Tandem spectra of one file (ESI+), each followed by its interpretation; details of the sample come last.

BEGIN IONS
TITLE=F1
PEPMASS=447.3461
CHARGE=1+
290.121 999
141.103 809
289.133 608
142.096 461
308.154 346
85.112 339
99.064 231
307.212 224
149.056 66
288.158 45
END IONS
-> Best ion formula, uncertain: C28H47O4+. This scan alone may not settle the call. Much of the strong signal is not assigned to this ion. Eluted at 32.1 min.

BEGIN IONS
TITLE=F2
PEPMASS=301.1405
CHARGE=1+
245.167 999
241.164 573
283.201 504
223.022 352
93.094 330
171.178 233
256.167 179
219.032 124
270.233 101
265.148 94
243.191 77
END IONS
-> The ion is C16H22NaO4+. This ion alone may not settle the call. Eluted at 32.2 min.

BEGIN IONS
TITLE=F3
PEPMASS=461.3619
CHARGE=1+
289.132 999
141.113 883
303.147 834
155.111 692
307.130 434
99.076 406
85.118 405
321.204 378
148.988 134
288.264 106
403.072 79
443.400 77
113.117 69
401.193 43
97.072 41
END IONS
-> Best ion formula, uncertain: C29H49O4+. This ion alone may not settle the call. Much of the strong signal is not assigned to this ion. Eluted at 32.3 min.

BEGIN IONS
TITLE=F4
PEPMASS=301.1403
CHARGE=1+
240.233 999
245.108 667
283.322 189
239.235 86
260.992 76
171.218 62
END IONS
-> Best ion formula, uncertain: C16H22NaO4+. This scan alone may not settle the call. Eluted at 32.4 min.

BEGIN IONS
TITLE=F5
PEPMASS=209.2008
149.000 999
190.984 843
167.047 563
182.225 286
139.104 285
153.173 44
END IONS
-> Best ion formula, uncertain: C13H25N2+. This scan alone may not settle the call. Much of the strong signal is not assigned to this ion. Eluted at 32.4 min.

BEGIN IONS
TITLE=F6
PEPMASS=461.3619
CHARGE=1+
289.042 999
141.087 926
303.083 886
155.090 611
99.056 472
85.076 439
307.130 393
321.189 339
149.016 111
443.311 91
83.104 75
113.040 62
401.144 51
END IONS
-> Best ion formula, uncertain: C29H49O4+. This ion alone may not settle the call. Much of the strong signal is not assigned to this ion. Eluted at 32.4 min.

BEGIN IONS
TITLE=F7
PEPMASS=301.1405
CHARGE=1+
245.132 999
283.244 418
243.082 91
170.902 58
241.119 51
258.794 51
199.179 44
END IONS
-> Best ion formula, uncertain: C16H22NaO4+. This scan alone may not settle the call. Eluted at 32.5 min.

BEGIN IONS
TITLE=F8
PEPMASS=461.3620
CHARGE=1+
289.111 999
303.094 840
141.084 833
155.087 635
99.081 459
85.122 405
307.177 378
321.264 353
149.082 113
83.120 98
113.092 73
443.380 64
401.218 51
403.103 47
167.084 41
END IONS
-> Best ion formula, uncertain: C29H49O4+. This ion alone may not settle the call. Much of the strong signal is not assigned to this ion. Eluted at 32.6 min.

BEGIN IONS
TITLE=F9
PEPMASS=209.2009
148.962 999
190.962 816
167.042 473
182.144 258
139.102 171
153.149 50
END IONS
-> Likely siloxane background ion. This scan alone may not settle the call. Eluted at 32.7 min.

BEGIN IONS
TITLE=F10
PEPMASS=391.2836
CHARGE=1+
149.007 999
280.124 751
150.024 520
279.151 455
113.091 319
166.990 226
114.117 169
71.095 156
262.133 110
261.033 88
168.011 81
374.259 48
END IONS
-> Best ion formula, uncertain: C24H39O4+. This scan alone may not settle the call. Much of the strong signal is not assigned to this ion. Eluted at 32.7 min.

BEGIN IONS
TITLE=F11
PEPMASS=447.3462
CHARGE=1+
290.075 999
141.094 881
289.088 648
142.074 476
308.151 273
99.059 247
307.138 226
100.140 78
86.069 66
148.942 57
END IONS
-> Best ion formula, uncertain: C28H47O4+. This scan alone may not settle the call. Much of the strong signal is not assigned to this ion. Eluted at 32.8 min.

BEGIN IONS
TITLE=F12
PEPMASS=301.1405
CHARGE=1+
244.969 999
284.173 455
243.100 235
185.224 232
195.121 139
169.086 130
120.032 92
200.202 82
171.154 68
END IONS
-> Best ion formula, uncertain: C16H22NaO4+. This scan alone may not settle the call. Eluted at 32.8 min.

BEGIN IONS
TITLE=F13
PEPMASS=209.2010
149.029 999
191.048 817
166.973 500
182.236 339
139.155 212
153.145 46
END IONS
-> The ion is C13H25N2+. This scan alone may not settle the call. Much of the strong signal is not assigned to this ion. Eluted at 32.9 min.

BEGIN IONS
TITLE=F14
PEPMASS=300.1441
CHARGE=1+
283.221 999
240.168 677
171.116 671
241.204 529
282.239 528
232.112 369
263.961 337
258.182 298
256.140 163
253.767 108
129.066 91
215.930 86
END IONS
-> Small ions: 129.066 C5H9N2O2+. No confident formula. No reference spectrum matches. Eluted at 33.0 min.

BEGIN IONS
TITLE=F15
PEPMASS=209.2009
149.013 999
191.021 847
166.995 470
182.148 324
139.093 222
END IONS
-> The ion is C13H25N2+. This scan alone may not settle the call. Much of the strong signal is not assigned to this ion. Eluted at 33.1 min.

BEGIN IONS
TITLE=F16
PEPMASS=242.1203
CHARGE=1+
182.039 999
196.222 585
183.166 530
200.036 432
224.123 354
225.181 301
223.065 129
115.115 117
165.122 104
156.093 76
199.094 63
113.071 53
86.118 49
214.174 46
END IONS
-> Best ion formula, uncertain: C12H20NO2S+. Much of the strong signal is not assigned to this ion. Eluted at 33.3 min.

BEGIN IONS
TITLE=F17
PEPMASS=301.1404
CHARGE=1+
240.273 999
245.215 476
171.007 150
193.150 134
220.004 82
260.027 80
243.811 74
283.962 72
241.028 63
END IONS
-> The ion is C16H22NaO4+. This ion alone may not settle the call. Eluted at 33.3 min.

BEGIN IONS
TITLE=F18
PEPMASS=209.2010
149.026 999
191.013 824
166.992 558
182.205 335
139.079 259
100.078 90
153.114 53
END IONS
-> Likely siloxane background ion. This scan alone may not settle the call. Eluted at 33.4 min.

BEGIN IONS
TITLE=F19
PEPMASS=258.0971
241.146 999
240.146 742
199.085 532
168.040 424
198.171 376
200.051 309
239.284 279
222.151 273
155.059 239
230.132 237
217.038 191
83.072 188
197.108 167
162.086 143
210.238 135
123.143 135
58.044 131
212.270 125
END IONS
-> No confident formula. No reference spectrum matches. Eluted at 33.6 min.

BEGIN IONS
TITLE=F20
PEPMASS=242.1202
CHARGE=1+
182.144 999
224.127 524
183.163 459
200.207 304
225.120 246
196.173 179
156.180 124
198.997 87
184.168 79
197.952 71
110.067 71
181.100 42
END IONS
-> Best ion formula, uncertain: C12H20NO2S+. This scan alone may not settle the call. Much of the strong signal is not assigned to this ion. Eluted at 33.6 min.

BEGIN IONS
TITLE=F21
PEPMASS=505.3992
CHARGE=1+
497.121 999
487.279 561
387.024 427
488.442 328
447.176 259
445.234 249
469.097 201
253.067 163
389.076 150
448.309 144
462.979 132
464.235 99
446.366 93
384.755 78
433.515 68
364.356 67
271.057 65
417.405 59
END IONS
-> Best ion formula, uncertain: C30H53N2O4+. This scan alone may not settle the call. Much of the strong signal is not assigned to this ion. Eluted at 33.7 min.

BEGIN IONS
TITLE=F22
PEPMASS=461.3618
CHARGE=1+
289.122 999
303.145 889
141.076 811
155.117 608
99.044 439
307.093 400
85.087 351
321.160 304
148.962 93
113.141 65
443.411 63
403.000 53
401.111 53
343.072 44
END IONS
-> Best ion formula, uncertain: C29H49O4+. This ion alone may not settle the call. Much of the strong signal is not assigned to this ion. Eluted at 33.7 min.

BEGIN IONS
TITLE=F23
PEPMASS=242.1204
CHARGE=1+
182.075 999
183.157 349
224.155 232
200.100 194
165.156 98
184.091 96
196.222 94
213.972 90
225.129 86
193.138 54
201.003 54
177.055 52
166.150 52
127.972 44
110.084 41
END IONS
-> Best ion formula, uncertain: C12H20NO2S+. Eluted at 33.8 min.
Annotated peaks: 182.075 = C10H14OS+•
Structure candidates for C12H19NO2S [M+H]+, most likely first: CCCCCC(=O)OCCc1scnc1C, p=0.11; CCSc1cc(OC)c(CCN)cc1OC, p=0.07; something else, p=0.82

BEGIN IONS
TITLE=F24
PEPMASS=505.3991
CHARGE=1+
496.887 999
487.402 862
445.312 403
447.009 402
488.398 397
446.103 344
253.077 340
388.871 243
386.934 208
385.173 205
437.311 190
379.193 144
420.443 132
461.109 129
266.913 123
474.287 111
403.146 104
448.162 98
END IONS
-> Best ion formula, uncertain: C30H53N2O4+. This scan alone may not settle the call. Eluted at 33.8 min.

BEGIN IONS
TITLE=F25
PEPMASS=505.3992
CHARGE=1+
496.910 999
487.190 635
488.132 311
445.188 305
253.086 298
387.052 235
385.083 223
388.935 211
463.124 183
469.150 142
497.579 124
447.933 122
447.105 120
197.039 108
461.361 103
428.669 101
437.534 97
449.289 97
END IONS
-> Best ion formula, uncertain: C30H53N2O4+. This scan alone may not settle the call. Much of the strong signal is not assigned to this ion. Eluted at 34.0 min.

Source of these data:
MS platform: LTQ Velos ETD
Run type: pooled QC
Method: lipidomics LC-MS/MS positive mode
Dataset: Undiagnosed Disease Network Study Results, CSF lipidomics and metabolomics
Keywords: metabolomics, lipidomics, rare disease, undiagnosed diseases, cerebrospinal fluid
